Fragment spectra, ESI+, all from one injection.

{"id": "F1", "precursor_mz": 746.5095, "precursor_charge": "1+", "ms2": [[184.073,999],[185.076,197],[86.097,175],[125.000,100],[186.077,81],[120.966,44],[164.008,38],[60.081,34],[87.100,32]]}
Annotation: Ion formula probably C41H74NNaO7P+. Another ion of the same compound would help confirm this. Retention 11.9 min.
Peak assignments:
- m/z 86.097 C5H12N+

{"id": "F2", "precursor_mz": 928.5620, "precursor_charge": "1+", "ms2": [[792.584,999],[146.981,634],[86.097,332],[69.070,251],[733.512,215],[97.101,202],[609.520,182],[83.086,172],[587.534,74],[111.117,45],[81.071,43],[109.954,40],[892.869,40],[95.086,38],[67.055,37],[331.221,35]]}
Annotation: By mass alone: 97.101 C7H13+, 86.097 C5H12N+, 83.086 C6H11+, 69.070 C5H9+. Commonly read as 86.097 (leucine or isoleucine immonium), though other structures fit. Retention 12.1 min.

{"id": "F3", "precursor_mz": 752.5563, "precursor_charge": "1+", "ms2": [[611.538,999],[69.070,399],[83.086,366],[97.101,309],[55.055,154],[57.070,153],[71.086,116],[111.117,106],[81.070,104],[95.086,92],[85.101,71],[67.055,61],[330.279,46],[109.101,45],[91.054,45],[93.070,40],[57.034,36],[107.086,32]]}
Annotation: Ion formula probably C43H79NO7P+. Likely class: Glycerophospholipids. Retention 12.1 min.
Peak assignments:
- m/z 55.055 C4H7+
- m/z 57.070 C4H9+
- m/z 67.055 C5H7+
- m/z 69.070 C5H9+
- m/z 71.086 C5H11+
- m/z 81.070 C6H9+
- m/z 83.086 C6H11+
- m/z 85.101 C6H13+
- m/z 91.054 C7H7+
- m/z 93.070 C7H9+
- m/z 95.086 C7H11+
- m/z 97.101 C7H13+
- m/z 109.101 C8H13+
- m/z 111.117 C8H15+
- m/z 330.279 C22H36NO+
- m/z 611.538 C41H71O3+

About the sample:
Sample origin: Homo sapiens
Acquired on: Q-Exactive HF
Study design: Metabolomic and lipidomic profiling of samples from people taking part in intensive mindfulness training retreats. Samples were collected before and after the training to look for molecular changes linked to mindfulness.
Time: before training
Treatment: before mindfulness training (control)
Title: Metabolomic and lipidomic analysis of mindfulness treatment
